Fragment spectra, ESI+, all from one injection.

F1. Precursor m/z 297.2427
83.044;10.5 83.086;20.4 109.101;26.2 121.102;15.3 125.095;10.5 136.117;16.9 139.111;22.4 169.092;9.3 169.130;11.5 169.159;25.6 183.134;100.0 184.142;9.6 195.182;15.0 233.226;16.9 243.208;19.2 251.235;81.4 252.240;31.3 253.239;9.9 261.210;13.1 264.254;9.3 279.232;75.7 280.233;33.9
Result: The ion is C18H33O3+. Estimated probability 0.98. RT 380 s.
Fragment ions: 83.086 = C6H11+; 109.101 = C8H13+ (loss of C10H20O3); 121.102 = C9H13+ (loss of C9H20O3); 139.111 = C9H15O+ (loss of C9H18O2); 169.159 = C11H21O+ (loss of C7H12O2); 233.226 = C17H29+ (loss of CH2O2 + H2O); 251.235 = C17H31O+ (loss of CH2O2); 279.232 = C18H31O2+ (loss of H2O)

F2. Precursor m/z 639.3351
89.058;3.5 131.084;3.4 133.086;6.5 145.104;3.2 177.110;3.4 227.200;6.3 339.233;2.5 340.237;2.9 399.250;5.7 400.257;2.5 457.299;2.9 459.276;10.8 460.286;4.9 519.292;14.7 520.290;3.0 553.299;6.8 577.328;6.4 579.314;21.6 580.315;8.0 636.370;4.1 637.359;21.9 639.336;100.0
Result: Ion formula probably C31H52NaO12+. This scan alone may not settle the call. Estimated probability 0.77. RT 381 s.
Fragment ions: 133.086 = C6H13O3+; 227.200 = C14H27O2+; 339.233 = C23H31O2+; 399.250 = C23H36NaO4+; 400.257 = C23H37NaO4+•; 457.299 = C21H45O10+ (loss of C10H7NaO2); 459.276 = C20H43O11+ (loss of C11H9NaO); 639.336 = precursor

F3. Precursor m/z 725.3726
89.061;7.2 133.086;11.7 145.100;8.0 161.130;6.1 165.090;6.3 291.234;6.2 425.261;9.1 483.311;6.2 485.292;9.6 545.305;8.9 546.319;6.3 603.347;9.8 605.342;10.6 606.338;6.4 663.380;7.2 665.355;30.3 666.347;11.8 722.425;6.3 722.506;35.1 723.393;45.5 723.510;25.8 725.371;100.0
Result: Ion formula probably C35H58NaO14+. This scan alone may not settle the call. RT 381 s.

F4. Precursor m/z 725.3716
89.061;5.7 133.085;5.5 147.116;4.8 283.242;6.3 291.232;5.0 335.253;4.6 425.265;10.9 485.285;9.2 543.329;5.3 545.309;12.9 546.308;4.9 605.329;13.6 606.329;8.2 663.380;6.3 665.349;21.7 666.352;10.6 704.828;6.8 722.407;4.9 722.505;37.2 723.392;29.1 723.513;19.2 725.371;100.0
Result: Ion formula probably C35H58NaO14+. This scan alone may not settle the call. RT 382 s.

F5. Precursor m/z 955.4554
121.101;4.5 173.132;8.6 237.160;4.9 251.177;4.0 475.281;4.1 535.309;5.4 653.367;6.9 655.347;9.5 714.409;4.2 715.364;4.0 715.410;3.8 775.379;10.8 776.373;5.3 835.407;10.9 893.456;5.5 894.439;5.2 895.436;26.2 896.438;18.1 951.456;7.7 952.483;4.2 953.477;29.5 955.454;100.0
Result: Neutral losses: C2H4O2 to 895.436. Low-mass fragments fit 173.132 C13H17+, 121.101 C9H13+. No confident formula. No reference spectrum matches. RT 382 s.

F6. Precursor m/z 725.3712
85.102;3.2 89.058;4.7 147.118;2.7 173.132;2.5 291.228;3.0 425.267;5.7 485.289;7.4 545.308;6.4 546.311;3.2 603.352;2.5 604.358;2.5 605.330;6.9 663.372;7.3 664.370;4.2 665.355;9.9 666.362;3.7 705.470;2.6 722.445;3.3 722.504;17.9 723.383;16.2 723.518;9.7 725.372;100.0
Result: Ion formula probably C35H58NaO14+. This scan alone may not settle the call. RT 383 s.

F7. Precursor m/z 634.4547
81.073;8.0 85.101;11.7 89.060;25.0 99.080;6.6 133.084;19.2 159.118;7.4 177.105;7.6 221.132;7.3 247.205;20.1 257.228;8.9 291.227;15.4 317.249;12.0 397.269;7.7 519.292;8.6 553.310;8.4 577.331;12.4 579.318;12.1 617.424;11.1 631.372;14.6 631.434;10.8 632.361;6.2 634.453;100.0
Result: Ion formula probably C33H64NO10+. RT 383 s.

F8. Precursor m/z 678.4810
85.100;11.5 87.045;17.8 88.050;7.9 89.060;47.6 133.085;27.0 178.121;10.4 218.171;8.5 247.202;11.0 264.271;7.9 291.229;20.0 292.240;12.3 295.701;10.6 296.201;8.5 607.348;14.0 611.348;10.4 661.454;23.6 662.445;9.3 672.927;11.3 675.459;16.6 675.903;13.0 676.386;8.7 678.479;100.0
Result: Ion formula probably C35H68NO11+. RT 383 s.

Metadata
Source: Homo sapiens
Instrument: maXis impact HD
This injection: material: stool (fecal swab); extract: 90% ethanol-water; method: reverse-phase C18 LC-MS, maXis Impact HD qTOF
Title: American Gut Phase 1 - Metabolomics
